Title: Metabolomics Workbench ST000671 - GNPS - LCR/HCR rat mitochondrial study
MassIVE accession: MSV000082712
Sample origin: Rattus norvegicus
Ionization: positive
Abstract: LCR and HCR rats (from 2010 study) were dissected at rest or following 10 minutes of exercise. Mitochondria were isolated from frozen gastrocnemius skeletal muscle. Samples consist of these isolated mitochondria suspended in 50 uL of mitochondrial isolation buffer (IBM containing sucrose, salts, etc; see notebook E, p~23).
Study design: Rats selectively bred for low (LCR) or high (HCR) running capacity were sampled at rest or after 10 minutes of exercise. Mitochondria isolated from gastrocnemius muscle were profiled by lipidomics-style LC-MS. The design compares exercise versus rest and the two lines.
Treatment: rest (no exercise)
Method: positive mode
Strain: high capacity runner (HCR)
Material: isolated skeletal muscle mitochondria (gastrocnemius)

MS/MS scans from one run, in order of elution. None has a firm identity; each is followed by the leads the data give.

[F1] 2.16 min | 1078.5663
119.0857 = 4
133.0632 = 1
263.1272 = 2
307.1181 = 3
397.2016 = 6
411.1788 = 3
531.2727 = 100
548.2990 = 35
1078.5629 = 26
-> Ion formula probably C66H80NO12+. Another ion of the same compound would help confirm this. Some main peaks are unassigned, so the spectrum may be mixed.

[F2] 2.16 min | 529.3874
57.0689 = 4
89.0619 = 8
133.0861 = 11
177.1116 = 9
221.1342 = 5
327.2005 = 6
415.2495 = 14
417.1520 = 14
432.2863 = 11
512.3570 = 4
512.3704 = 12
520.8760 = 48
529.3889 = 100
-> Small ions: 133.0861 C6H13O3+, 57.0689 C4H9+. Commonly read as 133.0861 (polyethylene glycol unit), though other structures fit.

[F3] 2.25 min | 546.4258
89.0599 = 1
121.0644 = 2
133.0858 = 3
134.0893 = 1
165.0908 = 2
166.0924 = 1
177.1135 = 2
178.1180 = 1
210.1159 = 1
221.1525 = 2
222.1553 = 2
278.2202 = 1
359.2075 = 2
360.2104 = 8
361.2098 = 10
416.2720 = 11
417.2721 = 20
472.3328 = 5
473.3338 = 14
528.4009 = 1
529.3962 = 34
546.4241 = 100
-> Ranked ion formulas (unconfirmed): C32H56N3O4+, score 0.86. Assuming C32H56N3O4+: assigned ions: 529.3962 C32H53N2O4+, 473.3338 C28H45N2O4+, 417.2721 C24H37N2O4+, 361.2098 C20H29N2O4+, 221.1525 C14H21O2+, 165.0908 C10H13O2+, 121.0644 C8H9O+.

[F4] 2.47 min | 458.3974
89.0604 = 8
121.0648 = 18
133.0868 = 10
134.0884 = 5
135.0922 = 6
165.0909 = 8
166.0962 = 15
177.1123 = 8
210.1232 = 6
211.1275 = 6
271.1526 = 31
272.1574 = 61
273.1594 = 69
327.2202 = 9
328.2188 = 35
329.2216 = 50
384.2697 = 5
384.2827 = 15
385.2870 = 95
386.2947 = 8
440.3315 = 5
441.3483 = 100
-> Small ions: 166.0962 C8H12N3O+, 121.0648 C8H9O+.

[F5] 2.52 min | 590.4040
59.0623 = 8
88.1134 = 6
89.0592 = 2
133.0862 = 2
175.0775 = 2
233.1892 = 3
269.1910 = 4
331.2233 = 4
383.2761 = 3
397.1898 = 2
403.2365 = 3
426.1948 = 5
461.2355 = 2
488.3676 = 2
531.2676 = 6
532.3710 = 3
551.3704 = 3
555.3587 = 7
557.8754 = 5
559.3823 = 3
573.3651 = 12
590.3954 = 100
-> Small ions: 133.0862 C6H13O3+, 89.0592 C4H9O2+. Commonly read as 133.0862 (polyethylene glycol unit), 89.0592 (polyethylene glycol unit), though other structures fit.

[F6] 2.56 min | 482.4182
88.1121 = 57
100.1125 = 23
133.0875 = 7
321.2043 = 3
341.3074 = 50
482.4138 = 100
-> Small ions: 100.1125 C6H14N+, 88.1121 C5H14N+. Ranked ion formulas (unconfirmed): C29H56NO4+, score 0.22.

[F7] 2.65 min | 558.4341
89.0614 = 1
121.0672 = 3
133.0854 = 3
147.0805 = 1 (C10H11O+)
165.0918 = 3
177.1120 = 3
191.1429 = 2 (C13H19O+)
209.1162 = 1 (C12H17O3+)
233.1920 = 1
235.1685 = 2 (C15H23O2+)
271.1561 = 1
277.2150 = 2 (C18H29O2+)
279.1942 = 1 (C17H27O3+)
315.1841 = 1
347.2950 = 2
359.2055 = 19 (C18H31O7+)
415.2614 = 1
429.2846 = 19 (C23H41O7+)
471.3306 = 14 (C26H47O7+ (C5H13N lost))
485.3481 = 4 (C27H49O7+ (C4H11N lost))
541.4053 = 23
558.4332 = 100 (C31H60NO7+ (precursor))
-> C31H60NO7+; most likely C31H56O7 as [M+NH4]+. No structure assigned. Class: Benzene and substituted derivatives.

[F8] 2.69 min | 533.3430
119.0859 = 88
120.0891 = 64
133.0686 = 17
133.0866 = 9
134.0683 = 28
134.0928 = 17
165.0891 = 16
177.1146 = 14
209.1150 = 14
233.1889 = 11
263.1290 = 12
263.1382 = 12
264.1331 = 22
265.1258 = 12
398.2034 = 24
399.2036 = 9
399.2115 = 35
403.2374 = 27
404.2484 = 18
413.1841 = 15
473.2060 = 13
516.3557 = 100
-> Small ions: 119.0859 C9H11+.
